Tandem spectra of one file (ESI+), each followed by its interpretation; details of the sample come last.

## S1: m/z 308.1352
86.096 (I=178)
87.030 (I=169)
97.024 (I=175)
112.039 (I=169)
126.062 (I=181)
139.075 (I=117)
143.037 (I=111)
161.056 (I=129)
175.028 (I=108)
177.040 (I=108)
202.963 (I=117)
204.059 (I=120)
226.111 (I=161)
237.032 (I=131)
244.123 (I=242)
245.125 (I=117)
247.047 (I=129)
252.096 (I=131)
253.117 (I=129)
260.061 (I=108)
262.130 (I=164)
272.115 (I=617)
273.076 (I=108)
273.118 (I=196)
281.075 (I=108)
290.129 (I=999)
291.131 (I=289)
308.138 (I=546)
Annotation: Neutral losses: 2 H2O to 272.115, CH2O2 to 262.130. Low-mass fragments fit 86.096 C5H12N+. Possible markers: 86.096 (leucine or isoleucine immonium). Observed at 0.8 min.

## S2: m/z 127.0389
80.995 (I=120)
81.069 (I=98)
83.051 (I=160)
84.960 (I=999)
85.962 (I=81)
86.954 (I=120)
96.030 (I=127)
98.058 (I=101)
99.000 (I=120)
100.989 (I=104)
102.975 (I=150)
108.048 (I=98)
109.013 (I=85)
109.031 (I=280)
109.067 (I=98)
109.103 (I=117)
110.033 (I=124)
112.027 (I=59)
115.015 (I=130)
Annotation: Best ion formula, uncertain: C6H7O3+. This scan alone may not settle the call. Much of the strong signal is not assigned to this ion. Observed at 2.3 min.

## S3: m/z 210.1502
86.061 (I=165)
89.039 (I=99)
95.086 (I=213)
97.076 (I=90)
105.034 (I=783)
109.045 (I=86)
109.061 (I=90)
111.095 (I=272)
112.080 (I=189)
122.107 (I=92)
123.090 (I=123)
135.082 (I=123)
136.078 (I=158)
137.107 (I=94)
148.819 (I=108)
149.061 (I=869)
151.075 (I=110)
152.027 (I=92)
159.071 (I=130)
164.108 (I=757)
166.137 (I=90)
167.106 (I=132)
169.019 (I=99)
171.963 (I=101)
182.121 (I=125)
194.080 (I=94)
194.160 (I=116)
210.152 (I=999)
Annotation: Neutral losses: C2H6O to 164.108. Low-mass fragments fit 164.108 C10H14NO+, 95.086 C7H11+, 86.061 C4H8NO+. Formula candidates: C12H20NO2+, score 0.16. Observed at 2.6 min.

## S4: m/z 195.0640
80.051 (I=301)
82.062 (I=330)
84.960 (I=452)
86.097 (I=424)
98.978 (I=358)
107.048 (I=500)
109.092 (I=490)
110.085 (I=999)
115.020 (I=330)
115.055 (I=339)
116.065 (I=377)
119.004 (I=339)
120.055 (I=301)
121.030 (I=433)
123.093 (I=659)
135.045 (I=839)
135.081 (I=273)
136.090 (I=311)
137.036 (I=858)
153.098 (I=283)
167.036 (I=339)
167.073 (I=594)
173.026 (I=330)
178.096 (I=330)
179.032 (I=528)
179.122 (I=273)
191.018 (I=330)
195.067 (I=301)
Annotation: No annotation. Observed at 2.7 min.

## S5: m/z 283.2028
109.075 (I=18)
110.083 (I=82)
114.095 (I=23)
123.066 (I=14)
123.091 (I=50)
124.099 (I=20)
134.098 (I=19)
140.113 (I=15)
149.106 (I=16)
150.056 (I=31) [C8H8NO2+]
162.091 (I=15)
167.084 (I=16)
167.116 (I=18)
168.087 (I=20)
169.097 (I=14)
181.131 (I=18)
193.171 (I=55) [C12H21N2+ (loss of C3H6O3)]
206.090 (I=17)
221.167 (I=102) [C13H21N2O+ (loss of C2H6O2)]
236.129 (I=23)
237.193 (I=19)
239.175 (I=18) [C13H23N2O2+ (loss of C2H4O)]
264.125 (I=17)
265.152 (I=60)
265.192 (I=200) [C15H25N2O2+ (loss of H2O)]
266.190 (I=32)
281.162 (I=14)
283.204 (I=999) [C15H27N2O3+ precursor]
Annotation: Likely formula C15H26N2O3 ([M+H]+, ion C15H27N2O3+). Estimated probability 0.83. Observed at 2.8 min.
Chance of each structure for C15H26N2O3 [M+H]+: Cadiamine, OCC1CC(C2CCCC(O)=N2)CN2CCC(O)CC12 (31%); not listed (69%)

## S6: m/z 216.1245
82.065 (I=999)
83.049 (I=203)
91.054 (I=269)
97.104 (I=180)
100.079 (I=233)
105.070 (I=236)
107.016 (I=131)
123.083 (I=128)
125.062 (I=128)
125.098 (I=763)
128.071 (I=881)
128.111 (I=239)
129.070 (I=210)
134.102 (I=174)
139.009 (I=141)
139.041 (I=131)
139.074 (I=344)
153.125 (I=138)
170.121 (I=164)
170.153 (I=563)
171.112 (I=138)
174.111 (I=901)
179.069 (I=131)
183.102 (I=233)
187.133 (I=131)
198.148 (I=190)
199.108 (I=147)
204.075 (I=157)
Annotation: Likely formula C10H17NO4 ([M+H]+, ion C10H18NO4+). Observed at 2.8 min.

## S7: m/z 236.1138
79.054 (I=71) [C6H7+]
99.048 (I=87)
107.089 (I=85)
117.054 (I=92)
123.044 (I=290) [C7H7O2+]
131.051 (I=78)
132.042 (I=87)
134.100 (I=83)
137.117 (I=82)
139.050 (I=91)
145.107 (I=98)
146.098 (I=125)
150.018 (I=94)
151.041 (I=71)
151.121 (I=82)
156.008 (I=98)
159.067 (I=999) [C7H11O4+ (loss of C2H7NO2)]
160.070 (I=216)
160.095 (I=94)
170.973 (I=71)
172.073 (I=78)
174.087 (I=149)
177.093 (I=71)
187.046 (I=71)
192.099 (I=100)
196.141 (I=76)
200.074 (I=80)
211.091 (I=85)
Annotation: [M+NH4]+ of C9H14O6; best candidate, uncertain: triacetin, CC(=O)OCC(COC(C)=O)OC(C)=O. Estimated probability 0.58. Observed at 3.0 min.
Chance of each structure for C9H14O6 [M+NH4]+: triacetin, CC(=O)OCC(COC(C)=O)OC(C)=O (58%); not listed (42%)

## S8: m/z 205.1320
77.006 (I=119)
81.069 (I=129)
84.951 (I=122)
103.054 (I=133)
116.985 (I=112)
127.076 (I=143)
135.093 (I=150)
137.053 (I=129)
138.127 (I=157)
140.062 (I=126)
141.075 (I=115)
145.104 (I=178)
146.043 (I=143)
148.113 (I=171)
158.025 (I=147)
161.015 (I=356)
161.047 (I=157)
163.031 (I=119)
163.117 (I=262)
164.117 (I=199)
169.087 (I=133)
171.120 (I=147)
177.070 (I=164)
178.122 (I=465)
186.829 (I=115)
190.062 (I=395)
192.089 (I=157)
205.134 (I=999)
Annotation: Neutral losses: HCN to 178.122. Low-mass fragments fit 103.054 C8H7+. Observed at 3.2 min.

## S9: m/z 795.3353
105.070 (I=103) [C8H9+]
106.076 (I=23)
121.064 (I=49)
387.180 (I=21)
388.189 (I=64)
409.164 (I=999)
410.169 (I=226)
411.177 (I=43)
Annotation: Best ion formula, uncertain: C44H52NaO12+. Estimated probability 0.73. Observed at 4.0 min.

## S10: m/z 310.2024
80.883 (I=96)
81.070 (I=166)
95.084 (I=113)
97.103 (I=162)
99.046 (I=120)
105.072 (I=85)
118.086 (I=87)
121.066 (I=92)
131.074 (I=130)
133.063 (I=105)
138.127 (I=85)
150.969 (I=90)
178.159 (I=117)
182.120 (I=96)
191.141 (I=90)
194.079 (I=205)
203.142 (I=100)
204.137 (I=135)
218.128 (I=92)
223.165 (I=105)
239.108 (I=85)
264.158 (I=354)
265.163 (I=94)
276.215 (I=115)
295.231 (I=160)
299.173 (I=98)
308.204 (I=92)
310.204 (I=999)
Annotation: Best ion formula, uncertain: C17H28NO4+. Observed at 4.1 min.

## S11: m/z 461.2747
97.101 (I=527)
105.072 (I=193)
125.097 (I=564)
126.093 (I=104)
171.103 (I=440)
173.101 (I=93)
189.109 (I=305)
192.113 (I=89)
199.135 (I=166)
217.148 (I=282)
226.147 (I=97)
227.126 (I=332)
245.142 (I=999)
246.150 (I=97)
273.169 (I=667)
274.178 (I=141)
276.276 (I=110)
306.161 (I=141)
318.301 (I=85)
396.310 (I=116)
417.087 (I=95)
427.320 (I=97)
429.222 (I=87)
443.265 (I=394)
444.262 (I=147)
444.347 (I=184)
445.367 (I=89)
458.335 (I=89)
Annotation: Best ion formula, uncertain: C23H41O9+. This scan alone may not settle the call. Observed at 4.4 min.

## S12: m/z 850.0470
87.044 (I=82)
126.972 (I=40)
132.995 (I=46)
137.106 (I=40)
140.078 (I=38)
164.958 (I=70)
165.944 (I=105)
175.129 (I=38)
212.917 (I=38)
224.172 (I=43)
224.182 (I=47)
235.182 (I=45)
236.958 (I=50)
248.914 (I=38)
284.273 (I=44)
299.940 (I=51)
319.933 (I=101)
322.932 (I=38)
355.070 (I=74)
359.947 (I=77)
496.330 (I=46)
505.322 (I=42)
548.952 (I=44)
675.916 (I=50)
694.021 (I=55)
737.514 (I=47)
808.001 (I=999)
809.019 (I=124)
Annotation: Neutral losses: C3H6 to 808.001. Low-mass fragments fit 87.044 C4H7O2+. Observed at 9.9 min.

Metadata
Source: Homo sapiens
Mass spectrometer: maXis
Preparation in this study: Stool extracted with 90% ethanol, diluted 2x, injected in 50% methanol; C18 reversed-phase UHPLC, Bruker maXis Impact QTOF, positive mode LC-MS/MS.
Material: stool
Treatment: antibiotic use: <1 week
Clinical group: rotavirus vaccine non-responder
Cesarean delivery: No
Extract: 90% ethanol
Project: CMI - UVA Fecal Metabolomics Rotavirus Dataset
